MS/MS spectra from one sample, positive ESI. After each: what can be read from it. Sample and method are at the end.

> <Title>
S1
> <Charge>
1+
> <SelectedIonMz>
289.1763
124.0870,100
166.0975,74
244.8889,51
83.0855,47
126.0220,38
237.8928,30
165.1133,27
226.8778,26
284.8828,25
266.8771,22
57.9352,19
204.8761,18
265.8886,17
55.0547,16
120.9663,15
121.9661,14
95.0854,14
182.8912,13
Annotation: Tentative composition C14H21N6O+. A better scan would help confirm this. Some main peaks are unassigned, so the spectrum may be mixed. Retention time: 468 s.

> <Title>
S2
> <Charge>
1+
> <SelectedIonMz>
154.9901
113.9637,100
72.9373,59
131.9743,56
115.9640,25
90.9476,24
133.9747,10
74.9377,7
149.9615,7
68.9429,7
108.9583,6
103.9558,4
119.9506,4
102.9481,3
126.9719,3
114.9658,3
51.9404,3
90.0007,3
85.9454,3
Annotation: Likely inorganic or metal-containing ion. Retention time: 468 s.

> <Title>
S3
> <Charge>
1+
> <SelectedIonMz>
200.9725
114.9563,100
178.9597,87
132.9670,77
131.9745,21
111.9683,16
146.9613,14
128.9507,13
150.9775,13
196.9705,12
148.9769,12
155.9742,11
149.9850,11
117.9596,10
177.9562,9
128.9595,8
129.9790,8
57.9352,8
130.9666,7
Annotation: Likely inorganic or metal-containing ion. Retention time: 468 s.

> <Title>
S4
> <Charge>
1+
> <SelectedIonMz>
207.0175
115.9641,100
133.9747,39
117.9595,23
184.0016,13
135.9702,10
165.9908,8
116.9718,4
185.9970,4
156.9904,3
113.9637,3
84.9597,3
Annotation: Likely inorganic or metal-containing ion. Retention time: 468 s.

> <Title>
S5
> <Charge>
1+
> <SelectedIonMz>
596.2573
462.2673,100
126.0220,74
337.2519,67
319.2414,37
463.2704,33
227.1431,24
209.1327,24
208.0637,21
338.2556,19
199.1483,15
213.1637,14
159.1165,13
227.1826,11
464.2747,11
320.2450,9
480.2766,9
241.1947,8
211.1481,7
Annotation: Tentatively 3-Sulfocholyltaurine, CC(CCC(=O)NCCS(=O)(=O)O)C1CCC2C3C(O)CC4CC(OS(=O)(=O)O)CCC4(C)C3CC(O)C12C or a related isomer (C26H45NO10S2, [M+H]+). Likely class: Steroids and steroid derivatives. Retention time: 469 s.
Annotated peaks: 337.2519 C24H33O+; 319.2414 C24H31+; 241.1947 C18H25+; 227.1826 C14H27S+; 227.1431 C16H19O+; 213.1637 C16H21+; 211.1481 C16H19+; 209.1327 C16H17+; 208.0637 C7H14NO4S+; 199.1483 C15H19+; 159.1165 C12H15+; 126.0220 C2H8NO3S+
Ranked candidates for C26H45NO10S2 [M+H]+: 3-Sulfocholyltaurine, CC(CCC(=O)NCCS(=O)(=O)O)C1CCC2C3C(O)CC4CC(OS(=O)(=O)O)CCC4(C)C3CC(O)C12C (0.40); CC(CCC(=O)NCCS(=O)(=O)O)C1CCC2C3C(OS(=O)(=O)O)CC4CC(O)CCC4(C)C3CC(O)C12C (0.13); CC(CCC(=O)NCCS(=O)(=O)O)C1CCC2C3C(OS(=O)(=O)O)C(O)C4CC(O)CCC4(C)C3CCC12C (0.06); something else (0.41)

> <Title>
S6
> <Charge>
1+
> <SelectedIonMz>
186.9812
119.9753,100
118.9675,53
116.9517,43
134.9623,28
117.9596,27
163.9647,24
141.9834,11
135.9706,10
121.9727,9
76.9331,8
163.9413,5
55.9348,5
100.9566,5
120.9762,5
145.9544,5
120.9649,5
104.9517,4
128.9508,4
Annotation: Likely inorganic or metal-containing ion. Retention time: 469 s.

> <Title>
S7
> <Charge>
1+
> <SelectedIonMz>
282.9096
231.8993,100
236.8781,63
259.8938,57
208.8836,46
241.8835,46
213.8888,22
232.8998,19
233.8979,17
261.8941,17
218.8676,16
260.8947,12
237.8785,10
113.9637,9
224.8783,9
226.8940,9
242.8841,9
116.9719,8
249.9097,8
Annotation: Likely inorganic or metal-containing ion. Retention time: 469 s.

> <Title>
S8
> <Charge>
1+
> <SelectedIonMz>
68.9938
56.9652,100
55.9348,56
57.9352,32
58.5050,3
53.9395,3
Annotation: Likely inorganic or metal-containing ion. Retention time: 469 s.

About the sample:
Species: Mus musculus
Mass spectrometer: Q-Exactive
Preparation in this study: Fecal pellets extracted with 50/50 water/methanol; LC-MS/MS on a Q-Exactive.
This injection: time: collection 7; material: feces; cage: 4; treatment: room air control; latitude and longitude as deposited: 32.84 N, 117.26 W; medium: high-fat diet; dose: 8 weeks; setting: On counter; extract: 50/50 water/methanol; genotype: LDLR knockout
Title: Mouse Fecal Metabolites
Accession: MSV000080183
